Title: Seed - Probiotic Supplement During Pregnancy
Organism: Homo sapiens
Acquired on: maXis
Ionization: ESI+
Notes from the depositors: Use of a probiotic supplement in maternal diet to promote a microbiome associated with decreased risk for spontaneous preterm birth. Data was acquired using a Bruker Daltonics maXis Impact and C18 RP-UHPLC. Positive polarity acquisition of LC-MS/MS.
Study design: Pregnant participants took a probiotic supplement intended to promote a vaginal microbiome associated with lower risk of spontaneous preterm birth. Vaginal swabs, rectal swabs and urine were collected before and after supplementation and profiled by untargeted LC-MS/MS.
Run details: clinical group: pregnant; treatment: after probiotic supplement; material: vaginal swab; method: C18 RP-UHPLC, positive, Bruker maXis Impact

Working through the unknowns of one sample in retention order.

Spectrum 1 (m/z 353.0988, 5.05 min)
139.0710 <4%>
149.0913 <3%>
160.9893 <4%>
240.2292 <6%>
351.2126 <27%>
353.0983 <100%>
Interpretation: Ion formula probably C18H18NaO6+. A better scan would help confirm this.

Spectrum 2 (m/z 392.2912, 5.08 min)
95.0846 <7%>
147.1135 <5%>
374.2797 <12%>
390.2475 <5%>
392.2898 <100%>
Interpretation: Losses from the precursor: H2O to 374.2797. The ion is C22H38N3O3+. A better scan would help confirm this.
Chance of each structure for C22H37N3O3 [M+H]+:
- 0.07 CCCCCC1N=C2NC(CCCCCCCO)CC3CCC(=C1C(=O)O)N23 (in silico)
- 0.93 other

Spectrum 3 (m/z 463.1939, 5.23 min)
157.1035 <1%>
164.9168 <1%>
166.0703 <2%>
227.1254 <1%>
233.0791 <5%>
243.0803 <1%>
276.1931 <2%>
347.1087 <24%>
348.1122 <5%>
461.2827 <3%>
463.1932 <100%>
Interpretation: C22H32NaO9+; most likely C22H32O9 as [M+Na]+. No structure assigned.
